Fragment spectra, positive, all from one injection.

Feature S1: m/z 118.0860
44.1965=13
55.0543=24 (C4H7+ (loss of CH5NO2))
72.0808=100 (C4H10N+ (loss of CH2O2))
94.4738=11
118.0864=48 (C5H12NO2+ (precursor))
Assignment: Ion formula C5H12NO2+; adduct and structure open. Class: Carboxylic acids and derivatives. (p = 1.00). tR 1.6 min. CE 50.

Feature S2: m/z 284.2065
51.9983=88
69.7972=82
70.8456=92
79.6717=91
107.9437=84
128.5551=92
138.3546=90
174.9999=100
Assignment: Tentative composition C12H30NO6+. This scan alone may not settle the call. Some main peaks are unassigned, so the spectrum may be mixed. tR 1.6 min. CE 50.

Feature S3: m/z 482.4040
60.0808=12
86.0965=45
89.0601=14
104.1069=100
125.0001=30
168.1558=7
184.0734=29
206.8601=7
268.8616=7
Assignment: Tentative composition C25H56NO7+. (p = 0.75). tR 1.6 min. CE 50.

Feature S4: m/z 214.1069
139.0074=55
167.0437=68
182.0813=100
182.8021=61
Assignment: Ion formula C10H16NO4+; adduct and structure open. Some main peaks are unassigned, so the spectrum may be mixed. tR 1.6 min. CE 50.

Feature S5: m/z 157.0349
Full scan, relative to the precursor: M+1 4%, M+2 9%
54.0482=4
63.9975=8
79.0211=100 (C2H7OS+ (loss of C2H6OS))
141.1177=5
Assignment: Ion formula C4H13O2S2+; adduct and structure open. This scan alone may not settle the call. (p = 0.95). tR 1.6 min. CE 50.

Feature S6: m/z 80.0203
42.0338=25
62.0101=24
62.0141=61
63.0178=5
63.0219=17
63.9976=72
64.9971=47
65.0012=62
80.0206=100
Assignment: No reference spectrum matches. No formula scored well. Precursor loses H2O to 62.0101. The spectrum may be mixed. tR 1.6 min. CE 50.

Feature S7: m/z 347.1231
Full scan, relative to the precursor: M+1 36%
92.0492=80 (C6H6N+)
226.0882=48
241.0968=90 (C14H13N2O2+)
255.1130=51 (C15H15N2O2+ (loss of C2H4O4))
269.0909=74 (C15H13N2O3+ (loss of C2H6O3))
287.1028=74 (C15H15N2O4+ (loss of C2H4O2))
301.1169=71
347.1236=100 (C17H19N2O6+ (precursor))
Assignment: Likely formula C17H18N2O6 ([M+H]+, ion C17H19N2O6+). (p = 0.88). tR 1.6 min. CE 50.

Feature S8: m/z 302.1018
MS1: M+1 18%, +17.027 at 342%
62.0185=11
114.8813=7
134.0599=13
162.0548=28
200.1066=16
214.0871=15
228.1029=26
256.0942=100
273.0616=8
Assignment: Ion formula C16H16NO5+; adduct and structure open. Another ion of the same compound would help confirm this. tR 1.6 min. CE 50.

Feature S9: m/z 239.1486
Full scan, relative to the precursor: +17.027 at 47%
55.9609=18
89.0595=100 (C4H9O2+)
97.1312=17
139.2633=17
189.7139=20
Assignment: [M+H]+ of C10H22O6; best candidate, uncertain: pentaethylene glycol, OCCOCCOCCOCCOCCO. (p = 0.52). tR 1.6 min. CE 50.
Candidates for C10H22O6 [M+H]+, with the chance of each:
- pentaethylene glycol, OCCOCCOCCOCCOCCO, p=0.52
- not listed, p=0.48

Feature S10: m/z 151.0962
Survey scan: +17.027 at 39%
44.3921=23
45.0335=100 (C2H5O+)
50.5753=19
73.1407=24
89.0601=27 (C4H9O2+ (loss of C2H6O2))
109.5513=19
Assignment: [M+H]+ of C6H14O4; best candidate, uncertain: Triethylene glycol, OCCOCCOCCO. (p = 0.55). tR 1.6 min. CE 50.
Candidates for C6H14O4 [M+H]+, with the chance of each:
- Triethylene glycol, OCCOCCOCCO, p=0.55
- not listed, p=0.45

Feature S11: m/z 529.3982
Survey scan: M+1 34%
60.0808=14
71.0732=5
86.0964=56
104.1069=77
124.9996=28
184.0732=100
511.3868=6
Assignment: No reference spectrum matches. No formula scored well. By mass alone: 104.1069 C5H14NO+, 86.0964 C5H12N+, 60.0808 C3H10N+. Often a marker: 104.1069 (choline); isomers are possible. tR 1.6 min. CE 50.

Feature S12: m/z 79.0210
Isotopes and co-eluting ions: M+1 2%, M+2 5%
42.0338=3
61.0106=9 (C2H5S+ (loss of H2O))
62.0184=2
62.9898=1 (CH3OS+ (loss of CH4))
63.9977=18
79.0211=100 (C2H7OS+ (precursor))
Assignment: Likely Dimethyl sulfoxide, C[S+](C)[O-] (C2H6OS, [M+H]+). (p = 0.89). tR 1.6 min. CE 50.
Candidates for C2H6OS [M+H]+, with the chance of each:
- Dimethyl sulfoxide, C[S+](C)[O-], p=0.89
- not listed, p=0.11

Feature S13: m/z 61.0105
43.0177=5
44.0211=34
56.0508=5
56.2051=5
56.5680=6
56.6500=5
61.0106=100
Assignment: Ion formula C2H5S+; adduct and structure open. Another ion of the same compound would help confirm this. tR 1.6 min. CE 50.

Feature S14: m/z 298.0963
65.9585=80
115.9803=81 (C3H2NO2S+)
136.0627=100 (C7H8N2O+•)
264.8209=79
Assignment: Tentative composition C11H16N5O3S+. (p = 0.60). tR 1.6 min. CE 50.
Candidates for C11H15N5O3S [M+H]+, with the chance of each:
- 5'-methylthioadenosine, CSCC1OC(n2cnc3c(N)ncnc32)C(O)C1O, p=0.14
- not listed, p=0.86

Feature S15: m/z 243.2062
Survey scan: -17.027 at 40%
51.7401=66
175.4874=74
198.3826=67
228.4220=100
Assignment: Tentative composition C13H27N2O2+. Another ion of the same compound would help confirm this. Some main peaks are unassigned, so the spectrum may be mixed. tR 1.6 min. CE 50.

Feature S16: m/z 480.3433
86.0968=100 (C5H12N+)
104.1067=42 (C5H14NO+)
124.9999=74 (C2H6O4P+)
131.1465=35
184.0735=39 (C5H15NO4P+)
262.0900=30
337.3326=31
Assignment: Likely formula C24H50NO6P ([M+H]+, ion C24H51NO6P+). Class: Glycerophospholipids. (p = 0.77). tR 1.6 min. CE 50.

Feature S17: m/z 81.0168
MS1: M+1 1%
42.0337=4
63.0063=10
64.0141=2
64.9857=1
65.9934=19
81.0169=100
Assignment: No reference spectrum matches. No formula scored well. Precursor loses H2O to 63.0063. By mass alone: 42.0337 C2H4N+. tR 1.6 min. CE 50.

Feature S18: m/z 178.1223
43.5852=5
68.8764=7
80.4127=6
102.3714=7
104.6658=6
107.0494=11 (C7H7O+ (loss of C4H9N))
131.7072=7
163.0989=100 (C10H13NO+•)
178.1219=33 (C11H16NO+ (precursor))
Assignment: Ion formula C11H16NO+; adduct and structure open. (p = 0.99). tR 1.6 min. CE 50.

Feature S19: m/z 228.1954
67.0545=82 (C5H7+)
79.1376=42
95.0853=100 (C7H11+)
97.7487=41
112.7173=48
162.4589=40
Assignment: Ion formula C13H26NO2+; adduct and structure open. (p = 1.00). tR 1.6 min. CE 50.

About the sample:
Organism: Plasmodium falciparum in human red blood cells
Acquired on: Thermo Orbitrap Exploris 240
Strain: PfD7-GFP
Dose: 41 µM
Time: 8 h
Health: infected
Material: red blood cells
Sample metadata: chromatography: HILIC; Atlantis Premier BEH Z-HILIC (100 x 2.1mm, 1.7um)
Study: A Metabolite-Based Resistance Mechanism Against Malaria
